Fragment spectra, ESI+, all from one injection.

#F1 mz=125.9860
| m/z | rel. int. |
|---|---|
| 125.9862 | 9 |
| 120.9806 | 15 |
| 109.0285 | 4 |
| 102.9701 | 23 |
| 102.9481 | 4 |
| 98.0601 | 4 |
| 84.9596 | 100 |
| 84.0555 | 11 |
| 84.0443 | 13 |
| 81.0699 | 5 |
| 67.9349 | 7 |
Reads as calcium adduct ion (CaC3H4NO2+). (p = 0.65). RT 12.2 min.

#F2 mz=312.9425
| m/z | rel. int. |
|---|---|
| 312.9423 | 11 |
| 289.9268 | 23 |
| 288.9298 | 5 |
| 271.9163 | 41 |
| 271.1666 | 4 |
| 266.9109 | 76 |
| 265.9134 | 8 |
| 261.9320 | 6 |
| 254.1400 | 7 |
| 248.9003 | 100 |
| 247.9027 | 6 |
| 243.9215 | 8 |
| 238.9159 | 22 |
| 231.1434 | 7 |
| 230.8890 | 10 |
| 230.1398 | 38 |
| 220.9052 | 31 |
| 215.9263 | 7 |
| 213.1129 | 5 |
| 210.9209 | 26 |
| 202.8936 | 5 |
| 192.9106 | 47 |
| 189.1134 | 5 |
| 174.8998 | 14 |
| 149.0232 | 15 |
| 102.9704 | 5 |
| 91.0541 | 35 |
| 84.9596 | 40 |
Likely inorganic or metal-containing ion. (p = 0.80). RT 12.2 min.

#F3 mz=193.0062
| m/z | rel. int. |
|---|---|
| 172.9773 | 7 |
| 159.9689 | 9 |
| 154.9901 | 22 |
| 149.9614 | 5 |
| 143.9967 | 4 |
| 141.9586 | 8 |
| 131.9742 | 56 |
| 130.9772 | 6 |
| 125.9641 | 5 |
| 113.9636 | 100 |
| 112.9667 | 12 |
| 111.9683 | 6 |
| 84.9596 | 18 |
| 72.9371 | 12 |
Likely inorganic or metal-containing ion. (p = 0.80). RT 12.2 min.

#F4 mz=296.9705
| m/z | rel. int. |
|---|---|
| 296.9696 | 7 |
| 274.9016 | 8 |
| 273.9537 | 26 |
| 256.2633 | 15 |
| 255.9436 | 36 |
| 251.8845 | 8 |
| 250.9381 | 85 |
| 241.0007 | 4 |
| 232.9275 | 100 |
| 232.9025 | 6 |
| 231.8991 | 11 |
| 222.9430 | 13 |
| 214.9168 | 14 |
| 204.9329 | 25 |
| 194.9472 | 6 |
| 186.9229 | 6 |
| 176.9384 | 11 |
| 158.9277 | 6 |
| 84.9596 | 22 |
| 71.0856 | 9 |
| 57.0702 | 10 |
Likely inorganic or metal-containing ion. (p = 0.80). RT 12.2 min.

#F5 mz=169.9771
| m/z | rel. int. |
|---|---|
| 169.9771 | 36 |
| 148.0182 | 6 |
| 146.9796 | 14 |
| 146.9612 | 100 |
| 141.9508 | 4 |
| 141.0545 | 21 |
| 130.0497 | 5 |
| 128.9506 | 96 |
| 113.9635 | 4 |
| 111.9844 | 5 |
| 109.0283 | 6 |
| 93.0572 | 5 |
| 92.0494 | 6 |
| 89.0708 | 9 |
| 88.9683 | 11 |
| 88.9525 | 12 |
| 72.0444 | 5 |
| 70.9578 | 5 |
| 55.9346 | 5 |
Likely inorganic or metal-containing ion. (p = 0.80). RT 12.3 min.

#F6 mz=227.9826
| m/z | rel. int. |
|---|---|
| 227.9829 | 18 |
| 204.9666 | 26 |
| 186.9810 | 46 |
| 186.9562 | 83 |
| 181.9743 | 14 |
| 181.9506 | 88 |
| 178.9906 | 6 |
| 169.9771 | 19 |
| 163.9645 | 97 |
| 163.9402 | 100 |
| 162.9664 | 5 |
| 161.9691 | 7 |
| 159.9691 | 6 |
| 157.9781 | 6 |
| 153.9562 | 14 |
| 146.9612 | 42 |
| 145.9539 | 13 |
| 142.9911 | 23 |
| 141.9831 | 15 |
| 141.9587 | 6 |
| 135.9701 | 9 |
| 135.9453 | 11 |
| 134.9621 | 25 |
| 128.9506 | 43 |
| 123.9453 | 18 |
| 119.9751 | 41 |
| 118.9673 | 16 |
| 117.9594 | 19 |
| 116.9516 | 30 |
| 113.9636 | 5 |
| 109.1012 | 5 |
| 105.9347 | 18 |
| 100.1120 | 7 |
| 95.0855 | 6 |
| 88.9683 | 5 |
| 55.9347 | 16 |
Likely inorganic or metal-containing ion. (p = 0.80). RT 12.3 min.

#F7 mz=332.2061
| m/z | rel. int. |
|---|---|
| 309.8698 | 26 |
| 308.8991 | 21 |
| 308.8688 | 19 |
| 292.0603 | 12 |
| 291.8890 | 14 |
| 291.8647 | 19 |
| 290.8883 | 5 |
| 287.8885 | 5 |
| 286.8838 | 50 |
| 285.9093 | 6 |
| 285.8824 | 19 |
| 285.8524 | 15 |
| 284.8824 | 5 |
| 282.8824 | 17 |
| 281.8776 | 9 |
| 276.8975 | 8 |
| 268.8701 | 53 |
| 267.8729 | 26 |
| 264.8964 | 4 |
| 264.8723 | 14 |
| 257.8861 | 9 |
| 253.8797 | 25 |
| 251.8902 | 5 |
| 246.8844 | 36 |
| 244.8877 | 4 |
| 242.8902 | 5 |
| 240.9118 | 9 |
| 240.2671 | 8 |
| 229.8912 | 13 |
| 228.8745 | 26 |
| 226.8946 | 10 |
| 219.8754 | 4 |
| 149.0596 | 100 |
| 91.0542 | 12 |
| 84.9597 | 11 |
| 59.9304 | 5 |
Ion formula probably C16H30NO6+. This spectrum alone may not be enough to confirm it. Some main peaks are unassigned, so the spectrum may be mixed. RT 12.3 min.

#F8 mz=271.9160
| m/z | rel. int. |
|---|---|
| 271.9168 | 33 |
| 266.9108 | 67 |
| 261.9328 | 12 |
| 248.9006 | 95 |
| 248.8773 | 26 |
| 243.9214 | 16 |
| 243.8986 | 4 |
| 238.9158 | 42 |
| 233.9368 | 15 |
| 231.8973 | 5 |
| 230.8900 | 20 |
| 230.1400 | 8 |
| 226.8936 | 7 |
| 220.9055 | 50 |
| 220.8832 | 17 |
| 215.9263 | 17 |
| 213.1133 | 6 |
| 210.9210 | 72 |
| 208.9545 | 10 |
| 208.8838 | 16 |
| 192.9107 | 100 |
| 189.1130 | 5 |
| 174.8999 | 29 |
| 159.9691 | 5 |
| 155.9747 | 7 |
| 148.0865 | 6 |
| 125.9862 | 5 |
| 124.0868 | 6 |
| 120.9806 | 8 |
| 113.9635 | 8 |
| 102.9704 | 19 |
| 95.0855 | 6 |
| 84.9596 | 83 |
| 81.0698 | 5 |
Likely inorganic or metal-containing ion. (p = 0.80). RT 12.3 min.

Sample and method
Source given for the study: built environment
Acquired on: Q Exactive
Preparation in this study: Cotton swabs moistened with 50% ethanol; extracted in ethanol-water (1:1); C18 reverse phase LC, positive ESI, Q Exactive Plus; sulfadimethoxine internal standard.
Method: C18 positive ESI Q Exactive Plus
Material: linoleum surface swab
Extract: 50% ethanol
Setting: research building
Surface location: floor_by_exit
Data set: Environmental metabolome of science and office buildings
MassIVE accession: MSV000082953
